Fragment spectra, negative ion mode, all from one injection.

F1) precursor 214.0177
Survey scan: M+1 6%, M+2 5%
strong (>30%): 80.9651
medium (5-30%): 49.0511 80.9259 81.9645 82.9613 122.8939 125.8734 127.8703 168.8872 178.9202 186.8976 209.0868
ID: C8H8NO4S-; most likely C8H9NO4S as [M-H]-. No structure assigned. Some main peaks are unassigned, so the spectrum may be mixed. Observed at 74 s. Energy setting: 30.

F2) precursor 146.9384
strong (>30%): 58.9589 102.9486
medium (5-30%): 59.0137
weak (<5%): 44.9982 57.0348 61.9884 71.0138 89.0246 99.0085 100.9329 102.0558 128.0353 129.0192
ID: Reads as iron adduct ion (FeC2H3O4-). Estimated probability 0.97. Observed at 72 s. Energy setting: 30.

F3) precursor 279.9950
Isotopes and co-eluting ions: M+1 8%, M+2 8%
strong (>30%): 200.0019 [C7H6NO4S-]
medium (5-30%): 164.0571 279.9958 [C8H10NO6S2- (precursor)]
weak (<5%): 89.0245 [C3H5O3-] 120.0444 248.1140
ID: Tentative composition C8H10NO6S2-. Estimated probability 0.81. Observed at 74 s. Energy setting: 30.

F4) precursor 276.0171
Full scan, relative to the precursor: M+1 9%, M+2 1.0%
strong (>30%): 186.0218 [C7H8NO3S-] 230.0116 [C8H8NO5S-] 248.0223 [C8H10NO6S-]
medium (5-30%): 204.0325 [C7H10NO4S-]
weak (<5%): 130.0869 187.0242 232.0273 [C8H10NO5S-] 276.0174 [C9H10NO7S- (precursor)]
ID: Tentative composition C9H10NO7S-. Estimated probability 0.67. Observed at 72 s. Energy setting: 30.

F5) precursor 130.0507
strong (>30%): 88.0402 [C3H6NO2-] 130.0508 [C5H8NO3- (precursor)]
weak (<5%): 58.0298 59.0137 73.0294 85.0292 86.0328 86.0609 87.0450 103.0034 113.0242
ID: [M-H]- of C5H9NO3, probably N-acetylalanine, CC(=O)NC(C)C(=O)O. Estimated probability 0.77. The spectrum may be mixed. Observed at 70 s. Energy setting: 30.
Ranked candidates for C5H9NO3 [M-H]-: 77% N-acetylalanine, CC(=O)NC(C)C(=O)O | 3% N-Acetyl-beta-alanine, CC(=O)NCCC(=O)O | 20% none of these

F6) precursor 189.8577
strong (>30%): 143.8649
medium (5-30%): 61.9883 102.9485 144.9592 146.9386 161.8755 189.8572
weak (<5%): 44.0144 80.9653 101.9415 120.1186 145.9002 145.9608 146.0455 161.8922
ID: Likely inorganic or metal-containing ion. Estimated probability 0.80. Observed at 72 s. Energy setting: 30.

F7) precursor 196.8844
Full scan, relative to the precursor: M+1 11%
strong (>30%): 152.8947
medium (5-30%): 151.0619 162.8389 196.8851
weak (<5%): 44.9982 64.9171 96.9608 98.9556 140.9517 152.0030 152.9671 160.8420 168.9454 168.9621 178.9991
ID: Likely inorganic or metal-containing ion. Estimated probability 0.80. Observed at 73 s. Energy setting: 30.

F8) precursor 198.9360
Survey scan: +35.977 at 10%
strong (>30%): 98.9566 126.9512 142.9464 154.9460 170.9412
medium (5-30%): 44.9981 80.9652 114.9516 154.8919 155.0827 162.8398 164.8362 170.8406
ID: Likely inorganic or metal-containing ion. Estimated probability 0.80. Observed at 73 s. Energy setting: 30.

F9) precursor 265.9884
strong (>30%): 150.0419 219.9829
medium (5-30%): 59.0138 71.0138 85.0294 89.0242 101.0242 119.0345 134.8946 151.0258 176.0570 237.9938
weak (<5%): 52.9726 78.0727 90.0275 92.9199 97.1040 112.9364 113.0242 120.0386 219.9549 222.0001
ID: Mass differences fit CH2O2 to 219.9829. The spectrum may be mixed. Observed at 72 s. Energy setting: 30.

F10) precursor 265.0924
strong (>30%): 59.0136 [C2H3O2-] 85.0292 [C4H5O2-] 89.0242 [C3H5O3-] 119.0346 [C4H7O4-] 150.0415 219.9830 265.0930 [C10H17O8- (precursor)]
medium (5-30%): 71.0139 [C3H3O2-] 80.9651 96.9603 101.0243 [C4H5O3-] 103.0399 [C4H7O3-] 110.0249 113.0245 [C5H5O3-] 134.8940 135.9014 142.8835 152.8953 176.0573 183.0650 [C9H11O4-] 201.1189 237.9935
ID: C10H17O8-; most likely C10H18O8 as [M-H]-. No structure assigned. Estimated probability 0.99. Observed at 73 s. Energy setting: 30.

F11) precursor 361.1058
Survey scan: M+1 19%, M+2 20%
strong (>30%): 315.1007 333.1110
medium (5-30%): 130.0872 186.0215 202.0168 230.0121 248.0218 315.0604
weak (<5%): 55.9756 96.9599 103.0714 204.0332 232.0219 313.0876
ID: Mass differences fit CO to 333.1110, CH2O2 to 315.1007. Observed at 72 s. Energy setting: 30.

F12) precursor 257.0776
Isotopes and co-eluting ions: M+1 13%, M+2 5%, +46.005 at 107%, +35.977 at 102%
strong (>30%): 124.0400 [C6H6NO2-] 125.0354 [C5H5N2O2-] 167.0457 [C7H7N2O3-] 257.0786 [C10H13N2O6- (precursor)]
medium (5-30%): 135.0447 [C8H7O2-] 144.9591 156.8940 171.1465 219.9831 220.9833 221.9804
ID: Tentatively 5-Methyluridine, Cc1cn(C2OC(CO)C(O)C2O)c(=O)[nH]c1=O (C10H14N2O6, [M-H]-). Likely class: Pyrimidine nucleosides. Estimated probability 0.56. Observed at 72 s. Energy setting: 30.
Ranked candidates for C10H14N2O6 [M-H]-: 56% 5-Methyluridine, Cc1cn(C2OC(CO)C(O)C2O)c(=O)[nH]c1=O | 5% Cc1cn(C2OCC(O)(CO)C2O)c(=O)[nH]c1=O | 3% Cc1cn(C2(O)COC(CO)C2O)c(=O)[nH]c1=O | 3% 5-methyl-1-(3,4,5-trihydroxyoxan-2-yl)pyrimidine-2,4-dione, Cc1cn(C2OCC(O)C(O)C2O)c(=O)[nH]c1=O | 3% Cc1c(C2OC(CO)C(O)C2O)[nH]c(=O)[nH]c1=O | 30% none of these

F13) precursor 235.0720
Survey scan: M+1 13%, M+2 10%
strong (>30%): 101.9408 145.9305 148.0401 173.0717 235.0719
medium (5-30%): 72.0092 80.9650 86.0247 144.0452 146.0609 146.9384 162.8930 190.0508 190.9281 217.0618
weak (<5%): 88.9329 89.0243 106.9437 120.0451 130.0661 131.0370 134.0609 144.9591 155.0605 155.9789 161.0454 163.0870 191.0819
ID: Ion formula C11H11N2O4-; adduct and structure open. Some main peaks are unassigned, so the spectrum may be mixed. Observed at 73 s. Energy setting: 30.

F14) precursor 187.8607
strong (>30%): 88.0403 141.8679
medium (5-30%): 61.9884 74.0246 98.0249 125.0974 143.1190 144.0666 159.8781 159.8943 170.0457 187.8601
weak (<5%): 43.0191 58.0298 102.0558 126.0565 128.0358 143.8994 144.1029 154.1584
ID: Likely inorganic or metal-containing ion. Estimated probability 0.80. The spectrum may be mixed. Observed at 71 s. Energy setting: 30.

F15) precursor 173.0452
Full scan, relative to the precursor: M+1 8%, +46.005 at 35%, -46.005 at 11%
strong (>30%): 59.0138 [C2H3O2-] 67.0553 [C5H7-] 111.0451 [C6H7O2-] 111.0816 113.0239 [C5H5O3-] 128.8777 129.0557 [C6H9O3-] 155.0348 [C7H7O4-] 173.0449 [C7H9O5- (precursor)]
medium (5-30%): 111.0079 [C5H3O3-] 129.1030 131.0827 137.0248 [C7H5O3-]
ID: Ion formula C7H9O5-; adduct and structure open. Estimated probability 1.00. Observed at 73 s. Energy setting: 30.

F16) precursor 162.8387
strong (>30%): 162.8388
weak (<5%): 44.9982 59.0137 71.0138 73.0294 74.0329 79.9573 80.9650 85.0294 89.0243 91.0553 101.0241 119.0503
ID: Not annotated. Observed at 70 s. Energy setting: 30.

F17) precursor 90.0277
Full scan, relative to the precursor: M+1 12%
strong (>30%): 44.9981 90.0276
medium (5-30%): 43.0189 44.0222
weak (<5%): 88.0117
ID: Ion formula C3H5O3-; adduct and structure open. What was isolated is the M+1 isotope of that ion. Estimated probability 0.93. Observed at 74 s. Energy setting: 30.

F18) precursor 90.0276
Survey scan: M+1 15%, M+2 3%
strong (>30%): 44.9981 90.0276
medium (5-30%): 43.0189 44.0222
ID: Ion formula C3H5O3-; adduct and structure open. What was isolated is the M+1 isotope of that ion. Estimated probability 0.98. Observed at 70 s. Energy setting: 30.

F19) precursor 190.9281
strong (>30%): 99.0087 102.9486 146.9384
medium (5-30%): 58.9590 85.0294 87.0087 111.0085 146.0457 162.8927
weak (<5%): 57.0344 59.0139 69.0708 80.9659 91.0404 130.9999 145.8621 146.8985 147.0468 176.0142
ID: Likely inorganic or metal-containing ion. Estimated probability 0.80. The spectrum may be mixed. Observed at 70 s. Energy setting: 30.

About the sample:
Sample origin: Mus musculus
Acquired on: Thermo Orbitrap Exploris 120
Strain: C57BL/6J
Extract: 80% methanol-water
Dose: 24 mg/kg
Treatment: sodium fluoride (gavage)
Time: 8 weeks
Material: ileal contents
Dataset: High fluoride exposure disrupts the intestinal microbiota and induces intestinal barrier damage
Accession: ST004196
